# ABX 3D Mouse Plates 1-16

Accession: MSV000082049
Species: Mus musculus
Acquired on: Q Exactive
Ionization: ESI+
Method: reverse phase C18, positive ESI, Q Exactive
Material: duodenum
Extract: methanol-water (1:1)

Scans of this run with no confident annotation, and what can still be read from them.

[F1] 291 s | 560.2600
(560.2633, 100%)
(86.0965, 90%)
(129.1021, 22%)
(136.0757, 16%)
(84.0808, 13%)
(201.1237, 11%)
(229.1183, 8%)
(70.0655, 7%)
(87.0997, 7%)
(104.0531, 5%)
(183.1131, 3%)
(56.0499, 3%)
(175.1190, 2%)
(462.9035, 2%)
Low-mass fragments fit 136.0757 C8H10NO+, 86.0965 C5H12N+, 84.0808 C5H10N+, 70.0655 C4H8N+. Possible markers: 136.0757 (tyrosine immonium), 86.0965 (leucine or isoleucine immonium). Tentative formulas, best first: C28H38N3O9+ (score 0.17, explains 80%).

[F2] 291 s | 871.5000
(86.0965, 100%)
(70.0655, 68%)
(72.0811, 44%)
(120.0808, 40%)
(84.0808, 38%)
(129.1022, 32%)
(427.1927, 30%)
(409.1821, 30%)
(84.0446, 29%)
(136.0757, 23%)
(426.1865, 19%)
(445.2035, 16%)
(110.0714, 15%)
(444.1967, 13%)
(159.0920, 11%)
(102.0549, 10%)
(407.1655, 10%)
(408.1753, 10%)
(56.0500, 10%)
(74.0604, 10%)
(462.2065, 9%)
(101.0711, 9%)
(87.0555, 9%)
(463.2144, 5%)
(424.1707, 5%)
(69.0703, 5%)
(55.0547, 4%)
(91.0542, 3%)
Low-mass fragments fit 159.0920 C10H11N2+, 136.0757 C8H10NO+, 120.0808 C8H10N+, 110.0714 C5H8N3+, 102.0549 C4H8NO2+, 101.0711 C4H9N2O+, 87.0555 C3H7N2O+, 86.0965 C5H12N+, 84.0808 C5H10N+, 84.0446 C4H6NO+, 74.0604 C3H8NO+, 72.0811 C4H10N+, 70.0655 C4H8N+, 56.0500 C3H6N+. Possible markers: 136.0757 (tyrosine immonium), 120.0808 (phenylalanine immonium), 86.0965 (leucine or isoleucine immonium).

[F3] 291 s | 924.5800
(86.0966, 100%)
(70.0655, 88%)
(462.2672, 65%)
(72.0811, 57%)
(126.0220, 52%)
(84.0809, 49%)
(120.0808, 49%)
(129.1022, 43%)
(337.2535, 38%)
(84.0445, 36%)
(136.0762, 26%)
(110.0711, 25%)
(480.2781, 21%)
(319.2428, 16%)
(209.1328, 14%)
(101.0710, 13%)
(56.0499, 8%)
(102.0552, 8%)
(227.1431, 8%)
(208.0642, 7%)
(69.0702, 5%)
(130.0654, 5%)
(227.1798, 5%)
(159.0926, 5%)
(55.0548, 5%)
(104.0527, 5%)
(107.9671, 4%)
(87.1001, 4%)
Low-mass fragments fit 136.0762 C8H10NO+, 130.0654 C9H8N+, 120.0808 C8H10N+, 110.0711 C5H8N3+, 102.0552 C4H8NO2+, 101.0710 C4H9N2O+, 86.0966 C5H12N+, 84.0809 C5H10N+, 84.0445 C4H6NO+, 72.0811 C4H10N+, 70.0655 C4H8N+, 69.0702 C5H9+, 56.0499 C3H6N+, 55.0548 C4H7+. Possible markers: 136.0762 (tyrosine immonium), 120.0808 (phenylalanine immonium), 110.0711 (histidine immonium).

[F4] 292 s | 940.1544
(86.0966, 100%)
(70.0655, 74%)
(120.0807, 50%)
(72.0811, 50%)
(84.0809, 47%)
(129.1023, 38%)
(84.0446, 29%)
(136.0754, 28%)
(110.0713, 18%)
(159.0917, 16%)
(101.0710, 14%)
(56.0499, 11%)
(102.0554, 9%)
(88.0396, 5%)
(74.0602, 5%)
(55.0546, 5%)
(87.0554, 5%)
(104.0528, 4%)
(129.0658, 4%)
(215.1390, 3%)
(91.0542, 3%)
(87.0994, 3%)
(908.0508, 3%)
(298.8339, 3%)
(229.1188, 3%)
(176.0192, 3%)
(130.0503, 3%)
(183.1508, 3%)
Low-mass fragments fit 159.0917 C10H11N2+, 120.0807 C8H10N+, 110.0713 C5H8N3+, 102.0554 C4H8NO2+, 101.0710 C4H9N2O+, 88.0396 C3H6NO2+, 86.0966 C5H12N+, 84.0809 C5H10N+, 84.0446 C4H6NO+, 74.0602 C3H8NO+, 72.0811 C4H10N+, 70.0655 C4H8N+, 56.0499 C3H6N+, 55.0546 C4H7+. Possible markers: 159.0917 (tryptophan immonium), 120.0807 (phenylalanine immonium), 110.0713 (histidine immonium).

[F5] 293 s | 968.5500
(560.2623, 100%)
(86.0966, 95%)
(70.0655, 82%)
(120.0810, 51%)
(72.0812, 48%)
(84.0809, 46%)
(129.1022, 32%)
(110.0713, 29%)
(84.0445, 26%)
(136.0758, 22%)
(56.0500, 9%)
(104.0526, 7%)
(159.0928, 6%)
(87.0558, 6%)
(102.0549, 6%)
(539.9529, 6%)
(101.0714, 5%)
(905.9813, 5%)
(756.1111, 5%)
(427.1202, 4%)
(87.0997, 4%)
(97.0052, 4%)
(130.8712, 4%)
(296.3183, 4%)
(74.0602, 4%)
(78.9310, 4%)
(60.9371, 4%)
Low-mass fragments fit 136.0758 C8H10NO+, 120.0810 C8H10N+, 110.0713 C5H8N3+, 102.0549 C4H8NO2+, 101.0714 C4H9N2O+, 87.0558 C3H7N2O+, 86.0966 C5H12N+, 84.0809 C5H10N+, 84.0445 C4H6NO+, 72.0812 C4H10N+, 70.0655 C4H8N+, 56.0500 C3H6N+. Possible markers: 136.0758 (tyrosine immonium), 120.0810 (phenylalanine immonium), 110.0713 (histidine immonium).

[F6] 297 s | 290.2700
(290.2687, 100%) = C16H36NO3+ (precursor)
(242.2477, 40%) = C15H32NO+ (loss of CH4O2)
(122.0813, 11%) = C4H12NO3+
(88.0757, 8%) = C4H10NO+
(74.0602, 8%) = C3H8NO+
(56.0500, 5%) = C3H6N+
(118.0862, 3%) = C5H12NO2+
(58.0655, 3%) = C3H8N+
(57.0704, 2%) = C4H9+
(71.0858, 2%) = C5H11+
(95.0854, 2%)
(101.9247, 1%)
(243.2511, 1%)
(81.0696, 1%)
(60.0448, 1%)
(138.9199, 1%)
(111.0334, 1%)
(65.9377, 1%)
Ion C16H36NO3+, likely [M+H]+ of C16H35NO3; structure open. (p = 0.89).
Structure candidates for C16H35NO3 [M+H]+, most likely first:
- N,N-bis(2-hydroxyethyl)dodecan-1-amine oxide, CCCCCCCCCCCC[N+]([O-])(CCO)CCO: 49%
- other: 51%

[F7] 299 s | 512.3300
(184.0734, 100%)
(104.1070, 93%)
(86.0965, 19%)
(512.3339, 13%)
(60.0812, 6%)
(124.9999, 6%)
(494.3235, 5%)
Low-mass fragments fit 104.1070 C5H14NO+, 86.0965 C5H12N+, 60.0812 C3H10N+. Possible markers: 104.1070 (choline).

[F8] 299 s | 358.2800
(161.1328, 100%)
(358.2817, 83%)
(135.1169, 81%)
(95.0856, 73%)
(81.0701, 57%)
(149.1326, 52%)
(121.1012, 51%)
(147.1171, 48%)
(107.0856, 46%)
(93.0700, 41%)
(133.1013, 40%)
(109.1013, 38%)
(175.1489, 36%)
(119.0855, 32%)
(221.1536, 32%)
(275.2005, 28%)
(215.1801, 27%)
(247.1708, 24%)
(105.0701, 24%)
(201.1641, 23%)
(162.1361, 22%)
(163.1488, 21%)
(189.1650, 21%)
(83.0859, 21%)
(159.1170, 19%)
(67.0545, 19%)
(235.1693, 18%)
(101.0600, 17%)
Low-mass fragments fit 149.1326 C11H17+, 147.1171 C11H15+, 135.1169 C10H15+, 133.1013 C10H13+, 121.1012 C9H13+, 119.0855 C9H11+, 109.1013 C8H13+, 107.0856 C8H11+, 105.0701 C8H9+, 101.0600 C5H9O2+, 95.0856 C7H11+, 93.0700 C7H9+, 83.0859 C6H11+, 81.0701 C6H9+, 67.0545 C5H7+.

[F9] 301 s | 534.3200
(104.1070, 100%) = C5H14NO+
(475.2450, 37%) = C23H40O8P+ (loss of C3H9N)
(86.0965, 21%) = C5H12N+
(184.0737, 18%) = C5H15NO4P+
(146.9822, 5%)
(351.2535, 5%) = C21H35O4+
(168.8518, 3%)
(247.7742, 3%)
(86.8671, 3%)
Likely the lipid PC 18:2 (C26H48NO8P, [M+H]+). This scan alone may not settle the call. (p = 0.72)

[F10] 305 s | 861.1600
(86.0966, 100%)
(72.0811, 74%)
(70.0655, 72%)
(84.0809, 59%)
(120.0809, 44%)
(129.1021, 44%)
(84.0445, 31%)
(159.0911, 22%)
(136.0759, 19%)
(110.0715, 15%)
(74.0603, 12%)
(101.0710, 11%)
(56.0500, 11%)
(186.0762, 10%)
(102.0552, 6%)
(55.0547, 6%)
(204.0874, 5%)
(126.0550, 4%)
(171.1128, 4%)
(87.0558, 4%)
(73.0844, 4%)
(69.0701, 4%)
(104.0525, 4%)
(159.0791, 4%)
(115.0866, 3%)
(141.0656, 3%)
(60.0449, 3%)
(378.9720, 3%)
Low-mass fragments fit 159.0911 C10H11N2+, 136.0759 C8H10NO+, 120.0809 C8H10N+, 110.0715 C5H8N3+, 102.0552 C4H8NO2+, 101.0710 C4H9N2O+, 86.0966 C5H12N+, 84.0809 C5H10N+, 84.0445 C4H6NO+, 74.0603 C3H8NO+, 72.0811 C4H10N+, 70.0655 C4H8N+, 56.0500 C3H6N+, 55.0547 C4H7+. Possible markers: 159.0911 (tryptophan immonium), 136.0759 (tyrosine immonium), 120.0809 (phenylalanine immonium).

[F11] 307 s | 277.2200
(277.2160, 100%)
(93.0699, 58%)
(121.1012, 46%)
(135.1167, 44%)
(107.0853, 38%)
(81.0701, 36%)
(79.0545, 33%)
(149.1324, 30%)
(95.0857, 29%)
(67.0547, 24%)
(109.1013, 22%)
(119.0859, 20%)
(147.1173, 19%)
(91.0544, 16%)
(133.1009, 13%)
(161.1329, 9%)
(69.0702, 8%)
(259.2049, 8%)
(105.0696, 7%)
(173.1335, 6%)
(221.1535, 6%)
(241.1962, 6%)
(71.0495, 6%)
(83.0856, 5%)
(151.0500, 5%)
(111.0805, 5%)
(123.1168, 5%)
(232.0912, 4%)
Low-mass fragments fit 71.0495 C4H7O+, 69.0702 C5H9+, 67.0547 C5H7+. Tentative formulas, best first: C15H33O2S+ (score 0.13, explains 88%).

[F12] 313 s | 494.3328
(156.0769, 100%) = C6H10N3O2+
(110.0714, 76%) = C5H8N3+
(494.3344, 17%) = C25H44N5O5+ (precursor)
(227.1141, 10%) = C9H15N4O3+
(209.1036, 4%) = C9H13N4O2+
(85.0285, 4%)
(157.0802, 3%)
(89.9478, 3%)
(214.9731, 3%)
[M+H]+ of C25H43N5O5; a weak lead is CCCCCCCCCCCCCC(=O)NCC(=O)NC(C)C(=O)NC(Cc1cnc[nH]1)C(=O)O or something close to it. This scan alone may not settle the call. (p = 0.56).
Structure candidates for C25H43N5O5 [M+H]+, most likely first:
- CCCCCCCCCCCCCC(=O)NCC(=O)NC(C)C(=O)NC(Cc1cnc[nH]1)C(=O)O: 56%
- other: 44%

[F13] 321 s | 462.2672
(126.0220, 100%) = C2H8NO3S+
(337.2525, 67%) = C24H33O+
(462.2678, 54%) = C26H40NO4S+ (precursor)
(319.2425, 43%) = C24H31+
(209.1327, 40%) = C16H17+
(227.1433, 33%) = C16H19O+
(208.0640, 29%) = C7H14NO4S+
(159.1170, 22%) = C12H15+
(213.1634, 19%) = C16H21+
(227.1788, 18%) = C17H23+
(199.1483, 18%) = C15H19+
(119.0856, 15%) = C9H11+
(211.1487, 13%) = C16H19+
(185.1319, 12%) = C14H17+
(157.1013, 12%) = C12H13+
(107.0855, 12%) = C8H11+
(145.1012, 12%) = C11H13+
(225.1643, 11%) = C17H21+
(147.1173, 10%) = C11H15+
(81.0699, 10%) = C6H9+
(95.0853, 10%) = C7H11+
(105.0701, 9%) = C8H9+
(338.2562, 8%)
(241.1955, 8%) = C18H25+
(133.1010, 8%) = C10H13+
(93.0699, 8%) = C7H9+
(161.1328, 8%) = C12H17+
(171.1169, 7%) = C13H15+
Best ion formula, uncertain: C26H40NO4S+. (p = 0.64)

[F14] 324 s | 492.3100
(184.0735, 100%) = C5H15NO4P+
(104.1070, 71%) = C5H14NO+
(86.0966, 23%) = C5H12N+
(124.9998, 8%) = C2H6O4P+
(492.3075, 3%) = C24H47NO7P+ (precursor)
(146.9820, 3%)
(474.2970, 3%)
(60.0812, 2%)
(268.8809, 2%)
(203.9115, 2%)
Tentatively the lipid LPC 16:2 (C24H46NO7P, [M+H]+). (p = 0.67)

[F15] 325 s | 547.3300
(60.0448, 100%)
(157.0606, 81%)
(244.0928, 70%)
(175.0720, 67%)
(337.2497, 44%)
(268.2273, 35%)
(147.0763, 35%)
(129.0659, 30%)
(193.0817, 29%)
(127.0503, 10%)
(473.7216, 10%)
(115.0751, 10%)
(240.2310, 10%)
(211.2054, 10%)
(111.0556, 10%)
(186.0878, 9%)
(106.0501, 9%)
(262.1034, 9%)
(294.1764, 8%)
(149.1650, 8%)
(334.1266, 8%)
Low-mass fragments fit 157.0606 C6H9N2O3+, 147.0763 C5H11N2O3+, 129.0659 C5H9N2O2+, 127.0503 C5H7N2O2+, 115.0751 C6H11O2+, 111.0556 C5H7N2O+, 106.0501 C3H8NO3+, 60.0448 C2H6NO+.

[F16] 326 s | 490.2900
(146.9817, 100%) = C2H5NaO4P+
(86.0966, 41%) = C5H12N+
(285.2427, 40%) = C17H33O3+
(431.2179, 36%) = C19H37NaO7P+ (loss of C3H9N)
(104.1073, 7%) = C5H14NO+
(397.9073, 7%)
(233.8412, 6%)
(67.0548, 5%) = C5H7+
Tentatively the lipid LPC 14:0 (C22H46NO7P, [M+Na]+). (p = 0.66)

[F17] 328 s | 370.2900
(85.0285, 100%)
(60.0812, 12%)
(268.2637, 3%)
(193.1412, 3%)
Low-mass fragments fit 85.0285 C4H5O2+, 60.0812 C3H10N+. Possible markers: 85.0285 (the acylcarnitine marker).

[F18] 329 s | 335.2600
(67.0546, 100%) = C5H7+
(81.0701, 92%) = C6H9+
(335.2584, 84%) = C21H35O3+ (precursor)
(95.0856, 84%) = C7H11+
(93.0700, 56%) = C7H9+
(79.0545, 47%) = C6H7+
(109.1012, 37%) = C8H13+
(121.1013, 36%) = C9H13+
(107.0857, 31%) = C8H11+
(69.0703, 28%) = C5H9+
(57.0340, 22%) = C3H5O+
(105.0698, 18%) = C8H9+
(135.1170, 17%) = C10H15+
(55.0547, 11%) = C4H7+
(147.1167, 10%) = C11H15+
(133.1012, 9%) = C10H13+
(91.0542, 8%) = C7H7+
(123.1167, 8%) = C9H15+
(161.1326, 7%) = C12H17+
(119.0855, 7%) = C9H11+
(145.1016, 6%) = C11H13+
(131.0853, 6%) = C10H11+
(149.1332, 6%) = C11H17+
(249.1073, 6%)
(188.1090, 5%)
(217.2674, 5%)
(131.9590, 4%)
(83.0857, 4%) = C6H11+
Tentatively the lipid MG 18:3 (C21H36O4, [M+H-H2O]+). (p = 0.68)

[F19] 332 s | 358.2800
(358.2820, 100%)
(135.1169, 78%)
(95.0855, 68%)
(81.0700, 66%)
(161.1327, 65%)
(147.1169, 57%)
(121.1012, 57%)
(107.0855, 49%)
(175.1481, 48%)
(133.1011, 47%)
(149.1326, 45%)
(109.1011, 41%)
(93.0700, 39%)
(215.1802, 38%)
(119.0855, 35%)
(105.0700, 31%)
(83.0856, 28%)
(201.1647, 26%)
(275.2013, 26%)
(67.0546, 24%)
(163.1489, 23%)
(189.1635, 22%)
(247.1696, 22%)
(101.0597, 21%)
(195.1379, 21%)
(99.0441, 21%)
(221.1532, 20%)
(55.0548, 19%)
Low-mass fragments fit 149.1326 C11H17+, 147.1169 C11H15+, 135.1169 C10H15+, 133.1011 C10H13+, 121.1012 C9H13+, 119.0855 C9H11+, 109.1011 C8H13+, 107.0855 C8H11+, 105.0700 C8H9+, 101.0597 C5H9O2+, 99.0441 C5H7O2+, 95.0855 C7H11+, 93.0700 C7H9+, 83.0856 C6H11+, 81.0700 C6H9+, 67.0546 C5H7+, 55.0548 C4H7+.
